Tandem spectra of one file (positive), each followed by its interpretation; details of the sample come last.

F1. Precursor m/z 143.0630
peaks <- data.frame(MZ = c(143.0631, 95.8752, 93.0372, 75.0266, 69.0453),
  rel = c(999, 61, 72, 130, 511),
  ion = c("C6H11N2S+ precursor", NA, NA, "C3H7S+ loss of C3H4N2", "C3H5N2+ loss of C3H6S"))
Which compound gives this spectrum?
Ion C6H11N2S+, likely [M+H]+ of C6H10N2S; structure open. This scan alone may not settle the call. RT 771 s.
Structure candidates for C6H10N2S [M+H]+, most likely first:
  3-imidazol-1-ylpropane-1-thiol, SCCCn1ccnc1 (0.43)
  1-imidazol-1-ylpropane-2-thiol, CC(S)Cn1ccnc1 (0.03)
  other (0.54)

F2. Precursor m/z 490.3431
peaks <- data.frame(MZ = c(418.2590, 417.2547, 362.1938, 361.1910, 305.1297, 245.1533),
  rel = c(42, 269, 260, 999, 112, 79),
  ion = c(NA, "C25H38O3P+ loss of C4H11N", NA, "C21H30O3P+", "C17H22O3P+", NA))
Which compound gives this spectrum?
Best ion formula, uncertain: C29H49NO3P+. RT 748 s.
Structure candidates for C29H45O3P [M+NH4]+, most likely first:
  CC(C)(C)c1ccc(OP(C)(=O)Oc2ccc(C(C)(C)C)cc2C(C)(C)C)c(C(C)(C)C)c1 (0.24)
  bis(2,4-ditert-butylphenyl) methyl phosphite, COP(Oc1ccc(C(C)(C)C)cc1C(C)(C)C)Oc1ccc(C(C)(C)C)cc1C(C)(C)C (0.07)
  other (0.69)

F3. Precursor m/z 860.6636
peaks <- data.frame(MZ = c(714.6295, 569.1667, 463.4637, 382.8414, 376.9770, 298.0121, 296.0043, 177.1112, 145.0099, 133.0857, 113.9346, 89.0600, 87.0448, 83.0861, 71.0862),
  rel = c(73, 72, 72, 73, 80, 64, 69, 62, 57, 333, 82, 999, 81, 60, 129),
  ion = c(NA, NA, NA, NA, NA, NA, NA, "C8H17O4+", NA, "C6H13O3+", NA, "C4H9O2+", "C4H7O2+", "C6H11+", "C5H11+"))
Which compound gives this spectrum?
Ion C44H94NO14+, likely [M+NH4]+ of C44H90O14; structure open. RT 761 s.
Structure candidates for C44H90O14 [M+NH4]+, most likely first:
  CCCCCCCCCCCCCCCCCCOCCOCCOCCOCCOCCOCCOCCOCCOCCOCCOCCOCCOCCO (0.46)
  other (0.54)

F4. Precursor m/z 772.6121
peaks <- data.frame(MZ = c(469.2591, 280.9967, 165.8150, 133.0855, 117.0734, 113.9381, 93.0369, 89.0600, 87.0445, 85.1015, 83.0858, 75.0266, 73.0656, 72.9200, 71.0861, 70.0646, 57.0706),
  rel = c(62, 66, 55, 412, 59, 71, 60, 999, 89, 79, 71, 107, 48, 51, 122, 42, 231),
  ion = c(NA, NA, NA, "C6H13O3+", NA, NA, NA, "C4H9O2+", "C4H7O2+", "C6H13+", "C6H11+", NA, "C4H9O+", NA, "C5H11+", NA, "C4H9+"))
Annotation?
[M+NH4]+ of C40H82O12; a weak lead is CCCCCCCCCCCCCCCCCCOCCOCCOCCOCCOCCOCCOCCOCCOCCOCCOCCO or something close to it. Class: Organooxygen compounds. RT 767 s.
Structure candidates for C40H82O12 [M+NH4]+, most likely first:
  CCCCCCCCCCCCCCCCCCOCCOCCOCCOCCOCCOCCOCCOCCOCCOCCOCCO (0.56)
  other (0.44)

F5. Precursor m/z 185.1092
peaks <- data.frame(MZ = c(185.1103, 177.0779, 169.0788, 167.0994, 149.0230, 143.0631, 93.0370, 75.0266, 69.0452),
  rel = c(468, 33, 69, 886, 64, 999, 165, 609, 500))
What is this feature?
Neutral losses: H2O to 167.0994, C3H6 to 143.0631. Fragments with one fitting formula: 69.0452 C3H5N2+. No formula scored well. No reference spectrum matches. RT 756 s.

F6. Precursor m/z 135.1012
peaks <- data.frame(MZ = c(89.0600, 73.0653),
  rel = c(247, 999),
  ion = c("C4H9O2+ loss of C2H6O", "C4H9O+ loss of C2H6O2"))
Which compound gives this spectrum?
Tentatively 2-(2-Ethoxyethoxy)ethanol, CCOCCOCCO (C6H14O3, [M+H]+). Class: Organooxygen compounds. RT 744 s.
Structure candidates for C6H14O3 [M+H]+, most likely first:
  2-(2-Ethoxyethoxy)ethanol, CCOCCOCCO (0.60)
  other (0.40)

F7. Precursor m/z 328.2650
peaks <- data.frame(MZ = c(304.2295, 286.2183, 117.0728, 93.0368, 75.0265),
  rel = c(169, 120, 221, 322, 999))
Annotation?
Neutral losses: C3H6 to 286.2183. Ranked ion formulas (unconfirmed): C19H38NOS+ (score 0.44, explains 54%). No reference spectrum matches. RT 764 s.

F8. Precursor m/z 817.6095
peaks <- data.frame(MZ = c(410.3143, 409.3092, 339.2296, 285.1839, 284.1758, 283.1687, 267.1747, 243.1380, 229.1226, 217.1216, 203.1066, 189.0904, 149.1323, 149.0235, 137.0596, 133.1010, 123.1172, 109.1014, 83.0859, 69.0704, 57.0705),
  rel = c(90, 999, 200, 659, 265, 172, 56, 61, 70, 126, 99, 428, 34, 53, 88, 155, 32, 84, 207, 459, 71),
  ion = c(NA, "C28H41O2+", NA, "C19H25O2+", "C19H24O2+•", "C19H23O2+", "C19H23O+", "C16H19O2+", "C15H17O2+", "C14H17O2+", "C13H15O2+", "C12H13O2+", NA, "C8H5O3+", "C8H9O2+", "C10H13+", NA, "C8H13+", "C6H11+", "C5H9+", "C4H9+"))
Annotation?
Best ion formula, uncertain: C56H81O4+. Another ion of the same compound would help confirm this. RT 757 s.

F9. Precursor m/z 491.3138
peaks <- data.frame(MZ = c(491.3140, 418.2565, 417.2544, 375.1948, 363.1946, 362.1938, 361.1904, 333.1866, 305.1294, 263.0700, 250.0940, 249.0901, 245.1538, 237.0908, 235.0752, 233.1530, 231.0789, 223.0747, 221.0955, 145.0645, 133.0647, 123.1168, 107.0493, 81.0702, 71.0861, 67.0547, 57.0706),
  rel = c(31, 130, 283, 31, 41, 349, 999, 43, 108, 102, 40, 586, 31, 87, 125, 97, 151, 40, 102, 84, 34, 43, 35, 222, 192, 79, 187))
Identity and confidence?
Best ion formula, uncertain: C32H43O4+. This scan alone may not settle the call. RT 752 s.

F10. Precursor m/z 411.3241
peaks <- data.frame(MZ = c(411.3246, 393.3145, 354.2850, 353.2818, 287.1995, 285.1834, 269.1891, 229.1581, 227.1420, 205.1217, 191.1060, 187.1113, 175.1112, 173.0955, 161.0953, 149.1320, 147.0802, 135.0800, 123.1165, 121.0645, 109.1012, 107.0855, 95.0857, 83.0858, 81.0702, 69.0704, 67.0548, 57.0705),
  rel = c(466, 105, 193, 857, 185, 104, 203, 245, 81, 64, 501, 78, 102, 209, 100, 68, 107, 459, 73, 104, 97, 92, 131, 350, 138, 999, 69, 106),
  ion = c("C28H43O2+ precursor", "C28H41O+ loss of H2O", NA, NA, "C19H27O2+", "C19H25O2+", "C19H25O+", "C16H21O+", "C16H19O+", "C13H17O2+", "C12H15O2+", "C13H15O+", "C12H15O+", "C12H13O+", "C11H13O+", "C11H17+", "C10H11O+", "C9H11O+", "C9H15+", "C8H9O+", "C8H13+", "C8H11+", "C7H11+", "C6H11+", "C6H9+", "C5H9+", "C5H7+", "C4H9+"))
Best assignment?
Ion C28H43O2+, likely [M+H]+ of C28H42O2; structure open. RT 749 s.
Structure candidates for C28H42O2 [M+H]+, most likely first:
  CC(C)C(C)C=CC(C)C1CCC2C3=C(CCC21C)C1(C)CCC(O)CC1=CC3=O (0.10)
  other (0.90)

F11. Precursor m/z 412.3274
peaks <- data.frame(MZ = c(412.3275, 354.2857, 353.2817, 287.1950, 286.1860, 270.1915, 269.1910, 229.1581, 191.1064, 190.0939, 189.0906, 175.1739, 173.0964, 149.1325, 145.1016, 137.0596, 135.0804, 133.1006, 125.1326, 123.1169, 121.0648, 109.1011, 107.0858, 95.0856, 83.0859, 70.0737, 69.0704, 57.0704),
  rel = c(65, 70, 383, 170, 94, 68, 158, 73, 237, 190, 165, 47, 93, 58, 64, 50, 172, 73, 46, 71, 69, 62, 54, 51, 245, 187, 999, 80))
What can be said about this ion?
Fragments with one fitting formula: 149.1325 C11H17+, 145.1016 C11H13+, 135.0804 C9H11O+, 133.1006 C10H13+, 123.1169 C9H15+, 121.0648 C8H9O+, 109.1011 C8H13+, 107.0858 C8H11+, 95.0856 C7H11+, 83.0859 C6H11+, 69.0704 C5H9+, 57.0704 C4H9+. No formula scored well. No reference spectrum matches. RT 761 s.

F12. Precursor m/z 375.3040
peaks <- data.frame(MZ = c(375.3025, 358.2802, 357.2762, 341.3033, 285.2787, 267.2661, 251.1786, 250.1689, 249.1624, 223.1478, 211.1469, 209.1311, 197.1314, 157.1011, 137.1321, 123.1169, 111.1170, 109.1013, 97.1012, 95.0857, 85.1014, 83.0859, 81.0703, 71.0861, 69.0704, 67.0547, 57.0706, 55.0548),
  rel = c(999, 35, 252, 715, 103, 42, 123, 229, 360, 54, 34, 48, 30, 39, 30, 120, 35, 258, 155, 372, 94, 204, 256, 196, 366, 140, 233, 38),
  ion = c("C28H39+ precursor", NA, NA, NA, NA, NA, "C19H23+", NA, "C19H21+", "C17H19+", NA, NA, "C15H17+", "C12H13+", "C10H17+", "C9H15+", "C8H15+", "C8H13+", "C7H13+", "C7H11+", "C6H13+", "C6H11+", "C6H9+", "C5H11+", "C5H9+", "C5H7+", "C4H9+", "C4H7+"))
Which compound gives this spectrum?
Ion formula C28H39+; adduct and structure open. RT 744 s.

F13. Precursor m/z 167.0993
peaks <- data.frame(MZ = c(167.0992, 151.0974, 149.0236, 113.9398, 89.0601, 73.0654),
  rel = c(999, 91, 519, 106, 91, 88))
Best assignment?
No formula scored well. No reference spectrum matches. RT 768 s.

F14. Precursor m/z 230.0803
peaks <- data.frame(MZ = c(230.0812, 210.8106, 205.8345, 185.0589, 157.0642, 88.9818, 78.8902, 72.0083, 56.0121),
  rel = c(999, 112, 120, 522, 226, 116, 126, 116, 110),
  ion = c("C13H12NO3+ precursor", NA, NA, "C12H9O2+ loss of CH3NO", "C11H9O+ loss of C2H3NO2", NA, NA, "C2H2NO2+", "C2H2NO+"))
Annotation?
Best ion formula, uncertain: C13H12NO3+. RT 744 s.

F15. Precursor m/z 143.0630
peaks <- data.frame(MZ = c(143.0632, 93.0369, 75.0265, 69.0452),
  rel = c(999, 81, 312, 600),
  ion = c("C6H11N2S+ precursor", NA, "C3H7S+ loss of C3H4N2", "C3H5N2+ loss of C3H6S"))
What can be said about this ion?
Ion C6H11N2S+, likely [M+H]+ of C6H10N2S; structure open. This scan alone may not settle the call. RT 748 s.
Structure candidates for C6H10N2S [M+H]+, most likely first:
  3-imidazol-1-ylpropane-1-thiol, SCCCn1ccnc1 (0.39)
  other (0.61)

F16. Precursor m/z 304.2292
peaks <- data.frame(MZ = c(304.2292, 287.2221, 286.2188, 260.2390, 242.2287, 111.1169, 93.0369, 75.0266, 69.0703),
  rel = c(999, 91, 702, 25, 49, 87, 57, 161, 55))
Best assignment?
Neutral losses: H2O to 286.2188. Fragments with one fitting formula: 111.1169 C8H15+, 69.0703 C5H9+. Ranked ion formulas (unconfirmed): C16H34NO2S+ (score 0.43, explains 67%). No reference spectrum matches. RT 748 s.

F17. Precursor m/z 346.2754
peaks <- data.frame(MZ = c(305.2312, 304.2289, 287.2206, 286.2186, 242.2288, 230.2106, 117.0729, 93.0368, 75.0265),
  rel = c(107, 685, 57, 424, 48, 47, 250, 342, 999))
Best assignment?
Neutral losses: C3H6 to 304.2289. Ranked ion formulas (unconfirmed): C19H40NO2S+ (score 0.12, explains 78%). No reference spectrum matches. RT 746 s.

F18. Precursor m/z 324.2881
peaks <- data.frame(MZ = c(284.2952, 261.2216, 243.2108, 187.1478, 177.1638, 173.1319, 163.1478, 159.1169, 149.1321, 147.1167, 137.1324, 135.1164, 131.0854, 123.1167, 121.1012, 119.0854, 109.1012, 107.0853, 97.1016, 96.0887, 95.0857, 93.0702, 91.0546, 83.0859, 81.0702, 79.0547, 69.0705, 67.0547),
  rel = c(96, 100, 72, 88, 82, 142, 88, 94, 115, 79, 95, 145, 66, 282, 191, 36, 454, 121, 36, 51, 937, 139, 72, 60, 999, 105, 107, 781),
  ion = c(NA, "C18H29O+ loss of C2H9NO", "C18H27+ loss of C2H11NO2", NA, "C13H21+", "C13H17+", "C12H19+", "C12H15+", "C11H17+", "C11H15+", "C10H17+", "C10H15+", "C10H11+", "C9H15+", "C9H13+", NA, "C8H13+", "C8H11+", NA, NA, "C7H11+", "C7H9+", "C7H7+", "C6H11+", "C6H9+", "C6H7+", "C5H9+", "C5H7+"))
Which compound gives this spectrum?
Ion C20H38NO2+, likely [M+NH4]+ of C20H34O2; structure open. Class: Fatty Acyls. RT 743 s.

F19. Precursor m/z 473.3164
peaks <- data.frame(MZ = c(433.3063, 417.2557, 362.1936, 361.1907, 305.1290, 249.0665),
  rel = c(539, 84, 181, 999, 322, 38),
  ion = c(NA, "C25H38O3P+ loss of C4H8", NA, "C21H30O3P+", "C17H22O3P+", NA))
What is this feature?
Ion C29H46O3P+, likely [M+H]+ of C29H45O3P; structure open. Class: Benzene and substituted derivatives. RT 747 s.
Structure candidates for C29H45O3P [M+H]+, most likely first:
  bis(2,4-ditert-butylphenyl) methyl phosphite, COP(Oc1ccc(C(C)(C)C)cc1C(C)(C)C)Oc1ccc(C(C)(C)C)cc1C(C)(C)C (0.30)
  CC(C)(C)c1ccc(OP(C)(=O)Oc2ccc(C(C)(C)C)cc2C(C)(C)C)c(C(C)(C)C)c1 (0.16)
  other (0.54)

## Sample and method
The study covers: Bacteria, Fungi
Mass spectrometer: Q Exactive Plus
Run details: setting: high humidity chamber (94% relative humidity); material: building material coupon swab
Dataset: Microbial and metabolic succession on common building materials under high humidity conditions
Keywords: metabolomics, built environment
Accession: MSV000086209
